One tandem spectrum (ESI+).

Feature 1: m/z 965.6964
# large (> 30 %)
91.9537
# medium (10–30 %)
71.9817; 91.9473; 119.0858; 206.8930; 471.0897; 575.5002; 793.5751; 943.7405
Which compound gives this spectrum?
Ion formula C61H98KO6+; adduct and structure open. Another ion of the same compound would help confirm this. Much of the strong signal is not assigned to this ion. It comes off at 1187 s. Collision energy 27.5.

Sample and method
Organism or sample type: Mus musculus
Mass spectrometer: Thermo Q Exactive Orbitrap
Sample metadata: medium: control diet; treatment: vehicle; material: blood plasma; sample source: Plasma; diet: ctrl; chromatography: Reversed phase; Thermo Acclaim C30 (150 x 2.1mm,3um)
Data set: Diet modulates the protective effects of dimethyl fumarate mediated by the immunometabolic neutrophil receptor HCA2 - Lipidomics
